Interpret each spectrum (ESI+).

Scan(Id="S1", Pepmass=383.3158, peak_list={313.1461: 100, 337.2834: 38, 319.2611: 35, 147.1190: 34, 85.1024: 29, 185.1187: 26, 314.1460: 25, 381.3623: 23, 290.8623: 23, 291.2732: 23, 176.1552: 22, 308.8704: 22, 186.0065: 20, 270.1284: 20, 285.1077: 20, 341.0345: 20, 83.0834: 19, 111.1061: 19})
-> Tentative composition C23H43O4+. A better scan would help confirm this. Much of the strong signal is not assigned to this ion. Retention 10.8 min.

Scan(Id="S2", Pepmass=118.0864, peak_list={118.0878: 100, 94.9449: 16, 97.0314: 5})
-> The ion is C5H12NO2+. A better scan would help confirm this. Retention 10.9 min.

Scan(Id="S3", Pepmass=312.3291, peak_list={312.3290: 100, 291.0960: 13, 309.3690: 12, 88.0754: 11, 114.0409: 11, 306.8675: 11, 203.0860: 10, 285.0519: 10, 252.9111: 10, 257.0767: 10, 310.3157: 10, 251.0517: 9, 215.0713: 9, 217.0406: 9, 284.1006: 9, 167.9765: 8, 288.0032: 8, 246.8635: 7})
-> Tentative composition C20H42NO+. A better scan would help confirm this. Retention 10.9 min.

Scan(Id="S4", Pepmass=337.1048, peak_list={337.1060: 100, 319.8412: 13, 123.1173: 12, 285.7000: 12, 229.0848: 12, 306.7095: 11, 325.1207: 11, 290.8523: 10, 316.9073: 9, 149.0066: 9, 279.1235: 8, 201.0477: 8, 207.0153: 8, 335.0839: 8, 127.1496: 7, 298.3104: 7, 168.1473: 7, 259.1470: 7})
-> Tentative composition C18H18NaO5+. A better scan would help confirm this. Retention 10.6 min.

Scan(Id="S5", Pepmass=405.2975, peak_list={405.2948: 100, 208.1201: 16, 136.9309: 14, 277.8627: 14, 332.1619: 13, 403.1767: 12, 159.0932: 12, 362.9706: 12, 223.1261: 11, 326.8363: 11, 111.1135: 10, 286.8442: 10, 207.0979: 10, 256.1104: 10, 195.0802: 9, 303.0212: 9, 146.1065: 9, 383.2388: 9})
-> Tentative composition C23H42NaO4+. Another ion of the same compound would help confirm this. Much of the strong signal is not assigned to this ion. Retention 10.8 min.

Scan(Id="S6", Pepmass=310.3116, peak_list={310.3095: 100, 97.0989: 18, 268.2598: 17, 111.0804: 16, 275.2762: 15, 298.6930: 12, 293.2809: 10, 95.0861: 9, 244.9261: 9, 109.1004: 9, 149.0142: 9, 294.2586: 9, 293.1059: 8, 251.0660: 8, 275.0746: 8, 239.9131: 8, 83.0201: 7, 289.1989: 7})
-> Tentative composition C20H40NO+. A better scan would help confirm this. Retention 10.4 min.

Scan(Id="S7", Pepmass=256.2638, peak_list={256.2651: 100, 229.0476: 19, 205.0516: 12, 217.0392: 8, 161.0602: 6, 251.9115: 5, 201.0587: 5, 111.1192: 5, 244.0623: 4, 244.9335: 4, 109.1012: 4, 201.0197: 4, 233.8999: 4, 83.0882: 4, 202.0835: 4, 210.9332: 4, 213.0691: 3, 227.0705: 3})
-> Tentative composition C16H34NO+. A better scan would help confirm this. Retention 10.4 min.

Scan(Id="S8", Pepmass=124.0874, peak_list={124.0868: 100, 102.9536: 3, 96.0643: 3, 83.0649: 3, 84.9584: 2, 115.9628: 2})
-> Tentative composition C6H10N3+. Retention 10.5 min.

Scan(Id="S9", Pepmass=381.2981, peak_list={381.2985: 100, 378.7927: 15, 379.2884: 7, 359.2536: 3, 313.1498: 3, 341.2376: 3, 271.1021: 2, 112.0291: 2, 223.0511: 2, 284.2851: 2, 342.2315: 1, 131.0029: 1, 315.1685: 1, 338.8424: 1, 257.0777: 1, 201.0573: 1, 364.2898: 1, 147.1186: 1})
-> The ion is C21H42NaO4+. Another ion of the same compound would help confirm this. Retention 10.4 min.

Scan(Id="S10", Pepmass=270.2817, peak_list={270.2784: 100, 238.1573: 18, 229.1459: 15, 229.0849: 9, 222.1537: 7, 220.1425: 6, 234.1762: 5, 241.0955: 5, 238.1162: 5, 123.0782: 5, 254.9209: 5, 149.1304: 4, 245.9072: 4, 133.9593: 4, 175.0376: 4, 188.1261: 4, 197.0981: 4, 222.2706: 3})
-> Tentative composition C17H36NO+. A better scan would help confirm this. Retention 10.8 min.

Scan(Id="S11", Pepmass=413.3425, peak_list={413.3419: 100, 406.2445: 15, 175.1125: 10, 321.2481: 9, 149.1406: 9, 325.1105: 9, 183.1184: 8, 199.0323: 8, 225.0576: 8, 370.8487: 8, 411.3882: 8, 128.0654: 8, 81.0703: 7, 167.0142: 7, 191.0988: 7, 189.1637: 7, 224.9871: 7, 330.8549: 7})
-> Tentative composition C28H45O2+. A better scan would help confirm this. Retention 10.5 min.

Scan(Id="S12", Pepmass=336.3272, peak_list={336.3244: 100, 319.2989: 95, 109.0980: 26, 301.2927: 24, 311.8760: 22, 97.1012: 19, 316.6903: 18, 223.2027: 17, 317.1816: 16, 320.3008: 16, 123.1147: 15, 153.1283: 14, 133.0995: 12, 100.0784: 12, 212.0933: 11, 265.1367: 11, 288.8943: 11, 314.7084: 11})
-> Tentative composition C22H42NO+. Retention 10.7 min.

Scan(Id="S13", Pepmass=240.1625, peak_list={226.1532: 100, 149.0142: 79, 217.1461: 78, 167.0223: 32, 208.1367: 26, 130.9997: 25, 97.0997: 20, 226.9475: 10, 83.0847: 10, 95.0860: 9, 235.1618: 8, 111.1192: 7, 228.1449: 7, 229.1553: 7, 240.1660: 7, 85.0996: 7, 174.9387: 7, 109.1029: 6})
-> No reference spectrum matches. Formula: undetermined. Losses from the precursor: CH4O to 208.1367. By mass alone: 109.1029 C8H13+. Retention 10.4 min.

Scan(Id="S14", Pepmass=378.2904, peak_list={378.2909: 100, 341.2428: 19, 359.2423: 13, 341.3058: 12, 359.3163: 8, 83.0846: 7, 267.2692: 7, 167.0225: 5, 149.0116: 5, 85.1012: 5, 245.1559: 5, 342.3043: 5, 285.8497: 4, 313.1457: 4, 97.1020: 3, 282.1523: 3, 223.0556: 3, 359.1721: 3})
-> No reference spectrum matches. Formula: undetermined. By mass alone: 97.1020 C7H13+, 85.1012 C6H13+, 83.0846 C6H11+. Retention 10.4 min.

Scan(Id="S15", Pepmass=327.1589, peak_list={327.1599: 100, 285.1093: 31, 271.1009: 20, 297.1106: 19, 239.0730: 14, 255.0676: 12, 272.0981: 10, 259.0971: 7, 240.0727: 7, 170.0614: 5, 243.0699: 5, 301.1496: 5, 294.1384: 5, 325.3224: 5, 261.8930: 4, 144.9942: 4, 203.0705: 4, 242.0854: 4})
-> C20H23O4+; most likely C20H22O4 as [M+H]+. No structure assigned. Retention 10.5 min.

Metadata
Species: Citrus sinensis
Acquired on: maXis 4G
Preparation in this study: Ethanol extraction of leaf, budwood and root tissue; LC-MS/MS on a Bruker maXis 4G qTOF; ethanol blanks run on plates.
Genotype: rootstock Swingle
Strain: Hamlin scion
Disease rating: 1
Setting: orchard grove
Material: Roots
Extract: ethanol
Title: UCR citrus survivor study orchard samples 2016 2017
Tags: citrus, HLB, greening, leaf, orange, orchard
